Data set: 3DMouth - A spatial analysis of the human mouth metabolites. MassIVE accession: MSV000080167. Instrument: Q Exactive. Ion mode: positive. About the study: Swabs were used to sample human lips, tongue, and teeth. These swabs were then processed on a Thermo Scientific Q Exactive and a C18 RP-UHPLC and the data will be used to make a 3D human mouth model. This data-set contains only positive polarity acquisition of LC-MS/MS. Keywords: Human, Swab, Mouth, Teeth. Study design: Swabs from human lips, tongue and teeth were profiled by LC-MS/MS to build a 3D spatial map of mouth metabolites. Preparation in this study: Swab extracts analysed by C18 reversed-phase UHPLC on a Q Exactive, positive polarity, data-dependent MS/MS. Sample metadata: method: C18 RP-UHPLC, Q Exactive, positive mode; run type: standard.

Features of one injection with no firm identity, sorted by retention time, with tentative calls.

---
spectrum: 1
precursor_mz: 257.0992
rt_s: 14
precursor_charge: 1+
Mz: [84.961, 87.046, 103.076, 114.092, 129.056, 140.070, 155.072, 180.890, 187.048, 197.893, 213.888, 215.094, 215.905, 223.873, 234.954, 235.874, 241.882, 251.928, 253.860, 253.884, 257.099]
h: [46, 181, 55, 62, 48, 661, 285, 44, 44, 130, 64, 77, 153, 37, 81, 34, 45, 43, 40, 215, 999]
Composition C10H18NaO6+; not identified further. Another ion of the same compound would help confirm this.

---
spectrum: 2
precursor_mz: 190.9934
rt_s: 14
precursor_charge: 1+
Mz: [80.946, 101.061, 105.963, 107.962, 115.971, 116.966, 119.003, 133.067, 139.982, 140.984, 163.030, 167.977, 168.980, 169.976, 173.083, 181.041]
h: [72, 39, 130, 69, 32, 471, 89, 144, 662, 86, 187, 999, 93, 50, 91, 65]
Reads as inorganic or metal-containing ion. (p = 0.80)

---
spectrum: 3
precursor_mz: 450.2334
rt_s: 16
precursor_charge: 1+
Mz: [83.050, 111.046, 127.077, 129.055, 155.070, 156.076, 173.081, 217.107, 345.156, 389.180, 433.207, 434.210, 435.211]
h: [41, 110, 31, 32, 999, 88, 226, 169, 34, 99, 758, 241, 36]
Likely 1,4,7,14,17,20-hexaoxacyclohexacosane-8,13,21,26-tetrone, O=C1CCCCC(=O)OCCOCCOC(=O)CCCCC(=O)OCCOCCO1 (C20H32O10, [M+NH4]+). (p = 0.74).
Ranked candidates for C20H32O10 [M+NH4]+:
  1,4,7,14,17,20-hexaoxacyclohexacosane-8,13,21,26-tetrone, O=C1CCCCC(=O)OCCOCCOC(=O)CCCCC(=O)OCCOCCO1 0.74
  none of these 0.26
Assigned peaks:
  433.207 = C20H33O10+ loss of NH3
  389.180 = C18H29O9+ loss of C2H7NO
  217.107 = C10H17O5+
  173.081 = C8H13O4+
  155.070 = C8H11O3+
  111.046 = C6H7O2+
  83.050 = C5H7O+

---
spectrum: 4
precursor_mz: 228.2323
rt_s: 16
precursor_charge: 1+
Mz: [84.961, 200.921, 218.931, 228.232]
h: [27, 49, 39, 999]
Reads as inorganic or metal-containing ion. (p = 0.80)

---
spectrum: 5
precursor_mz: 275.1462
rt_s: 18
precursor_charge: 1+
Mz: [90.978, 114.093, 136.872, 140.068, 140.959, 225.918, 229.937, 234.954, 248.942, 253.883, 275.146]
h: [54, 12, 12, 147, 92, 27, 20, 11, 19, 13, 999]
Reads as inorganic or metal-containing ion. A better scan would help confirm this. (p = 0.78)

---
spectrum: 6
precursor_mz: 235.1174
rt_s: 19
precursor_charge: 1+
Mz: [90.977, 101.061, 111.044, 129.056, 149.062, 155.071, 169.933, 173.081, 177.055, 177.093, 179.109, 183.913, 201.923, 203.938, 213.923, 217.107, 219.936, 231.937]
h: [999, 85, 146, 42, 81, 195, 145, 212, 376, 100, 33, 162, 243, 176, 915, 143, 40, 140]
Composition C10H19O6+; not identified further. A better scan would help confirm this. Some main peaks are unassigned, so the spectrum may be mixed.

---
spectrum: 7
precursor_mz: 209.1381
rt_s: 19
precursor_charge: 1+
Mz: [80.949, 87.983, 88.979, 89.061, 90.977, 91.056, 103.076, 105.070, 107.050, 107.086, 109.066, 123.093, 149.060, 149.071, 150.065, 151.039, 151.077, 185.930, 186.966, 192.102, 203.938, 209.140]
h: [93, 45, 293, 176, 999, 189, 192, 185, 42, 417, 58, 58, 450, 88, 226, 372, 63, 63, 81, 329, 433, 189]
Tentative composition C9H21O5+. Some main peaks are unassigned, so the spectrum may be mixed.

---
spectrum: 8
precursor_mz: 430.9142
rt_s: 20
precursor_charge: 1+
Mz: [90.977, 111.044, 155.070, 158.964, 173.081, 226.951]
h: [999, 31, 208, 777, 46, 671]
Reads as inorganic or metal-containing ion. (p = 0.80)

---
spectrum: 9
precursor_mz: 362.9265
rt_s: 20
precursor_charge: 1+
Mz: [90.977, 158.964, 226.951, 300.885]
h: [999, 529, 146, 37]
Likely salt cluster ion: C5H5O10Na6+. (p = 0.94)

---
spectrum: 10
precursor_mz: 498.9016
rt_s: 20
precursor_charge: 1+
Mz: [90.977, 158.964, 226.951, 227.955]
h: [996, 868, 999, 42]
Likely salt cluster ion: C7H3O10F6Na6+. (p = 0.96)

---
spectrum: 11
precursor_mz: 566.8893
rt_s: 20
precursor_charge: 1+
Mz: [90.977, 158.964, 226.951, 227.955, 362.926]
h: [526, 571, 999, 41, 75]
Reads as inorganic or metal-containing ion. (p = 0.80)

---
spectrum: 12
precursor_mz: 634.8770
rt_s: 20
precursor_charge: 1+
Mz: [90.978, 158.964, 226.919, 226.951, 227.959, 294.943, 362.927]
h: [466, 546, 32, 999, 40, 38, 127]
Reads as inorganic or metal-containing ion. (p = 0.80)

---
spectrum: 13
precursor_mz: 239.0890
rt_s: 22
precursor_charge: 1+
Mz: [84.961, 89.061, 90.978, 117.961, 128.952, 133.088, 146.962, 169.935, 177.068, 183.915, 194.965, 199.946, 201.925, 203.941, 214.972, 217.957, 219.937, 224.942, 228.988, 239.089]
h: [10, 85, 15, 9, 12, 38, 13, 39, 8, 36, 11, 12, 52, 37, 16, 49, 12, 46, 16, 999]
Composition C10H16NaO5+; not identified further. Another ion of the same compound would help confirm this.

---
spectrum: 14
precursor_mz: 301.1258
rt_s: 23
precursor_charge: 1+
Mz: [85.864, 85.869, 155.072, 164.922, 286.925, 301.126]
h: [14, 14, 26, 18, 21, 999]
Tentative composition C12H22NaO7+. A better scan would help confirm this.

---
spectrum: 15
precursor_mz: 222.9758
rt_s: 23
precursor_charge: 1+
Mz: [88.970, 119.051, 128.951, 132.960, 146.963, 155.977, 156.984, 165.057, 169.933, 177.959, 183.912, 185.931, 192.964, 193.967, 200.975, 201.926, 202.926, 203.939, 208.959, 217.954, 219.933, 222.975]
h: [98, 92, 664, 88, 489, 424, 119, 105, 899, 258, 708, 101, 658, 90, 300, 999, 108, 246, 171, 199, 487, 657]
Reads as inorganic or metal-containing ion. (p = 0.80)
